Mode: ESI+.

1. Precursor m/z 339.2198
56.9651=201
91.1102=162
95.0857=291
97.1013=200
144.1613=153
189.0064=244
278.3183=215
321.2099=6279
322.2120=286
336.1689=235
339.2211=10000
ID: Mass differences fit H2O to 321.2099. Tentative formulas, best first: C19H32ClN2O+, score 0.11. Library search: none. RT 7.0 min.

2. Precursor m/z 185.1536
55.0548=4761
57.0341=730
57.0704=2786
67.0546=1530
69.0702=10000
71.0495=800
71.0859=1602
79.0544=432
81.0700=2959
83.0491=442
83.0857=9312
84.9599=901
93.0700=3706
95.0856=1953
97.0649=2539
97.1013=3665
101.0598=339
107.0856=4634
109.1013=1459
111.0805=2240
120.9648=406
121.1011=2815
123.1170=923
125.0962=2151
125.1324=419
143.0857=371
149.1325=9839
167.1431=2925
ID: [M+H]+ of C11H20O2; probably delta-Undecalactone, CCCCCCC1CCCC(=O)O1 or a near isomer. RT 7.0 min.
Ranked candidates: delta-Undecalactone, CCCCCCC1CCCC(=O)O1 as [M+H]+ 0.31; 11-hydroxyundecanoic acid, O=C(O)CCCCCCCCCCO as [M+H-H2O]+ 0.06; CCCCCCC1(C)CCC(=O)O1 as [M+H]+ 0.04; not listed 0.59
Assigned peaks: 167.1431 C11H19O+ loss of H2O; 149.1325 C11H17+ loss of 2 H2O; 125.1324 C9H17+ loss of C2H4O2; 125.0962 C8H13O+ loss of C3H8O; 123.1170 C9H15+ loss of C2H6O2; 121.1011 C9H13+ loss of C2H8O2; 111.0805 C7H11O+ loss of C4H10O; 109.1013 C8H13+ loss of C3H8O2; 107.0856 C8H11+ loss of C3H10O2; 97.1013 C7H13+ loss of C4H8O2; 97.0649 C6H9O+ loss of C5H12O; 95.0856 C7H11+ loss of C4H10O2; 93.0700 C7H9+ loss of C4H12O2; 83.0857 C6H11+; 83.0491 C5H7O+; 81.0700 C6H9+; 79.0544 C6H7+; 71.0859 C5H11+; 71.0495 C4H7O+; 69.0702 C5H9+; 67.0546 C5H7+; 57.0704 C4H9+; 57.0341 C3H5O+; 55.0548 C4H7+

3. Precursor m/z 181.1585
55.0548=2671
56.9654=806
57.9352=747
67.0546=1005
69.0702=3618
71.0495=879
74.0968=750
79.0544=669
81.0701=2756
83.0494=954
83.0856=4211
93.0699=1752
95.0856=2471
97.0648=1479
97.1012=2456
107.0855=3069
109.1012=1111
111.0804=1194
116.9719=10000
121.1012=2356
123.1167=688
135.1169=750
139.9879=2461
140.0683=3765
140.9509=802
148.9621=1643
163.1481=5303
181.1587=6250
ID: Ion formula C12H21O+; adduct and structure open. RT 7.0 min.
Assigned peaks: 181.1587 precursor; 163.1481 C12H19+ loss of H2O; 135.1169 C10H15+ loss of C2H6O; 123.1167 C9H15+ loss of C3H6O; 121.1012 C9H13+ loss of C3H8O; 111.0804 C7H11O+ loss of C5H10; 109.1012 C8H13+ loss of C4H8O; 107.0855 C8H11+ loss of C4H10O; 97.1012 C7H13+ loss of C5H8O; 97.0648 C6H9O+ loss of C6H12; 95.0856 C7H11+ loss of C5H10O; 93.0699 C7H9+ loss of C5H12O; 83.0856 C6H11+ loss of C6H10O; 83.0494 C5H7O+ loss of C7H14; 81.0701 C6H9+; 79.0544 C6H7+; 71.0495 C4H7O+; 69.0702 C5H9+; 67.0546 C5H7+; 55.0548 C4H7+

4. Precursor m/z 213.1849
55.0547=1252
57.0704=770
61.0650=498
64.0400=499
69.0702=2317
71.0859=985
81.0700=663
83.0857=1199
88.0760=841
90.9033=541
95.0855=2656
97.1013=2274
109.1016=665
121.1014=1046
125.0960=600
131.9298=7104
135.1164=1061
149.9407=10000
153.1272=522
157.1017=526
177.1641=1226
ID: Ion formula C13H25O2+; adduct and structure open. A better scan would help confirm this. Much of the strong signal is not assigned to this ion. RT 7.0 min.

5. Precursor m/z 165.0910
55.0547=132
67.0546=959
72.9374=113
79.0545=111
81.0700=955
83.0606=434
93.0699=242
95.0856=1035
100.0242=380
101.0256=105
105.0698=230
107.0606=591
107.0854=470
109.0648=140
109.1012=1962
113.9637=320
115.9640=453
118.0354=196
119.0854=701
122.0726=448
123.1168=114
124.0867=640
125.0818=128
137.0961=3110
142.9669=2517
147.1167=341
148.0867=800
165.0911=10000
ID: Tentatively Duroquinone, CC1=C(C)C(=O)C(C)=C(C)C1=O (C10H12O2, [M+H]+). RT 7.1 min.
Ranked candidates for C10H12O2 [M+H]+: Duroquinone, CC1=C(C)C(=O)C(C)=C(C)C1=O 0.60; CC1=C2CCC(C)C=C2OC1=O 0.04; not listed 0.36
Assigned peaks: 165.0911 precursor; 137.0961 C9H13O+ loss of CO; 122.0726 C8H10O+•; 119.0854 C9H11+ loss of CH2O2; 109.1012 C8H13+ loss of C2O2; 107.0854 C8H11+ loss of C2H2O2; 105.0698 C8H9+ loss of C2H4O2; 95.0856 C7H11+ loss of C3H2O2; 93.0699 C7H9+ loss of C3H4O2; 81.0700 C6H9+ loss of C4H4O2; 67.0546 C5H7+ loss of C5H6O2; 55.0547 C4H7+

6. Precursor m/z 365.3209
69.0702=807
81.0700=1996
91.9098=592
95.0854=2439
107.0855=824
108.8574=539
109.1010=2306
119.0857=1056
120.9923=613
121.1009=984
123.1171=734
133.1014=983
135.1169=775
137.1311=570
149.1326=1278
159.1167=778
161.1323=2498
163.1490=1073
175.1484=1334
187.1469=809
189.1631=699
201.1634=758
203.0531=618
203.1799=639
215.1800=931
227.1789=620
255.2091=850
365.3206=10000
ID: Ion formula probably C27H41+. A better scan would help confirm this. RT 7.1 min.
Assigned peaks: 365.3206 precursor; 227.1789 C17H23+; 215.1800 C16H23+; 203.1799 C15H23+; 201.1634 C15H21+; 189.1631 C14H21+; 175.1484 C13H19+; 163.1490 C12H19+; 161.1323 C12H17+; 159.1167 C12H15+; 149.1326 C11H17+; 135.1169 C10H15+; 133.1014 C10H13+; 123.1171 C9H15+; 121.1009 C9H13+; 119.0857 C9H11+; 109.1010 C8H13+; 107.0855 C8H11+; 95.0854 C7H11+; 81.0700 C6H9+; 69.0702 C5H9+

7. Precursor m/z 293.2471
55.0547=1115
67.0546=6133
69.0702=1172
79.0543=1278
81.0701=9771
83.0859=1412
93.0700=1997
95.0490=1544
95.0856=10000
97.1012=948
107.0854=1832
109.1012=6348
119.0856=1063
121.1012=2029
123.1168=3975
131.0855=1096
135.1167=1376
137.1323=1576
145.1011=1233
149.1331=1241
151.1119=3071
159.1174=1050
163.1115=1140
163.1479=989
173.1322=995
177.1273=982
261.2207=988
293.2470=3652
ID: A weak lead: FA 18:3 methyl ester, C19H32O2, [M+H]+. RT 7.2 min.
Assigned peaks: 293.2470 precursor; 261.2207 C18H29O+ loss of CH4O; 177.1273 C12H17O+; 163.1479 C12H19+; 163.1115 C11H15O+; 159.1174 C12H15+; 151.1119 C10H15O+; 149.1331 C11H17+; 145.1011 C11H13+; 137.1323 C10H17+; 135.1167 C10H15+; 131.0855 C10H11+; 123.1168 C9H15+; 121.1012 C9H13+; 119.0856 C9H11+; 109.1012 C8H13+; 107.0854 C8H11+; 97.1012 C7H13+; 95.0856 C7H11+; 95.0490 C6H7O+; 93.0700 C7H9+; 83.0859 C6H11+; 81.0701 C6H9+; 79.0543 C6H7+; 69.0702 C5H9+; 67.0546 C5H7+; 55.0547 C4H7+

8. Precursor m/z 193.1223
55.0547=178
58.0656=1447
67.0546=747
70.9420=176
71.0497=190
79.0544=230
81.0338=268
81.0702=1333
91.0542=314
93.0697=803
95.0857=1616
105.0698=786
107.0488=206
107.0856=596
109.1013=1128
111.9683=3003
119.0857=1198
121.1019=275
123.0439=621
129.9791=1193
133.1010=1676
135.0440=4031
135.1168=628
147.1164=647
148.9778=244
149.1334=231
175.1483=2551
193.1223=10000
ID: C12H17O2+; most likely C12H16O2 as [M+H]+. No structure assigned. RT 7.2 min.
Assigned peaks: 193.1223 precursor; 149.1334 C11H17+ loss of CO2; 147.1164 C11H15+ loss of CH2O2; 135.1168 C10H15+ loss of C2H2O2; 135.0440 C8H7O2+ loss of C4H10; 133.1010 C10H13+ loss of C2H4O2; 123.0439 C7H7O2+ loss of C5H10; 121.1019 C9H13+ loss of C3H4O2; 119.0857 C9H11+ loss of C3H6O2; 109.1013 C8H13+ loss of C4H4O2; 107.0856 C8H11+ loss of C4H6O2; 107.0488 C7H7O+ loss of C5H10O; 105.0698 C8H9+ loss of C4H8O2; 95.0857 C7H11+ loss of C5H6O2; 93.0697 C7H9+; 91.0542 C7H7+; 81.0702 C6H9+; 81.0338 C5H5O+; 79.0544 C6H7+; 71.0497 C4H7O+; 67.0546 C5H7+; 55.0547 C4H7+

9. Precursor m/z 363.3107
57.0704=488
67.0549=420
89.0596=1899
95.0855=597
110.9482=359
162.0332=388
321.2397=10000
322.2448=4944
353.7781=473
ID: Ion formula C20H43O5+; adduct and structure open. Much of the strong signal is not assigned to this ion. RT 7.2 min.

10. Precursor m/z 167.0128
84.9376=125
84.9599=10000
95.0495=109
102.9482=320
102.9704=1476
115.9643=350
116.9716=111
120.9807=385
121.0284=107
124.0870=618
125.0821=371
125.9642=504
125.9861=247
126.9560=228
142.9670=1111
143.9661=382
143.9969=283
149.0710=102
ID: Likely inorganic or metal-containing ion. RT 7.2 min.

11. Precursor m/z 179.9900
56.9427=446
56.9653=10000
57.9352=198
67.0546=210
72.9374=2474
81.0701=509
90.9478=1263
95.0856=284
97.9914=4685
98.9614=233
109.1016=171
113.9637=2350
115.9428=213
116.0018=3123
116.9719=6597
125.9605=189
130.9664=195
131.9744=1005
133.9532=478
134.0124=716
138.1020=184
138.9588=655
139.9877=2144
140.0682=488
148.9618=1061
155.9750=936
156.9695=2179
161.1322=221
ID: Likely inorganic or metal-containing ion. RT 7.2 min.

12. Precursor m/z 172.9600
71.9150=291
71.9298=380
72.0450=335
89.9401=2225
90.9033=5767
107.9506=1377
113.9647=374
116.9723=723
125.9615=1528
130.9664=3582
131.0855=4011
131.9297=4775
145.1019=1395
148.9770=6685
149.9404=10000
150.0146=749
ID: Likely inorganic or metal-containing ion. RT 7.2 min.

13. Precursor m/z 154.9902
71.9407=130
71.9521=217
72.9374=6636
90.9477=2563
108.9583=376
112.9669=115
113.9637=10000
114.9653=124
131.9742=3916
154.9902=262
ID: Likely inorganic or metal-containing ion. RT 7.3 min.

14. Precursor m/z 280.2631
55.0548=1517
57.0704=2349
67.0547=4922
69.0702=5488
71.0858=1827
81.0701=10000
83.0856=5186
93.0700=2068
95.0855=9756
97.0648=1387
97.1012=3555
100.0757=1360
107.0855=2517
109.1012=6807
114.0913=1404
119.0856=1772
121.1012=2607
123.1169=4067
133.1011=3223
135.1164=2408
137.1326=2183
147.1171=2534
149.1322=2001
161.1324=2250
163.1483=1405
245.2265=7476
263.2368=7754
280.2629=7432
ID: A weak lead: FA 18:2 amide, C18H33NO, [M+H]+. RT 7.3 min.
Assigned peaks: 280.2629 precursor; 263.2368 C18H31O+ loss of NH3; 245.2265 C18H29+ loss of H2O + NH3; 163.1483 C12H19+; 149.1322 C11H17+; 147.1171 C11H15+; 137.1326 C10H17+; 135.1164 C10H15+; 133.1011 C10H13+; 123.1169 C9H15+; 121.1012 C9H13+; 119.0856 C9H11+; 114.0913 C6H12NO+; 109.1012 C8H13+; 107.0855 C8H11+; 100.0757 C5H10NO+; 97.1012 C7H13+; 97.0648 C6H9O+; 95.0855 C7H11+; 93.0700 C7H9+; 83.0856 C6H11+; 81.0701 C6H9+; 71.0858 C5H11+; 69.0702 C5H9+; 67.0547 C5H7+; 57.0704 C4H9+; 55.0548 C4H7+

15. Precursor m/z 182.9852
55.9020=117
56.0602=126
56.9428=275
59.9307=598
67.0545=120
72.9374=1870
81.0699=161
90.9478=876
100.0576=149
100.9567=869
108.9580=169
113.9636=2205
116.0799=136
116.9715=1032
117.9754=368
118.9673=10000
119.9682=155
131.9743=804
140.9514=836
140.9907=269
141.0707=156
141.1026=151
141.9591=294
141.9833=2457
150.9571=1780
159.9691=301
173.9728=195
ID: Likely inorganic or metal-containing ion. RT 7.3 min.

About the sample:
Sample origin: Mus musculus
MS platform: Q Exactive
Sleep: ad libitum
Time: post stress
Latitude and longitude as deposited: 42.06 N, 87.67 W
Extract: methanol-water (1:1)
Material: stool
Treatment: MV
Method: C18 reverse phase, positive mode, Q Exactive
Strain: C57BL/6N
Study: ONR Primary - Stool
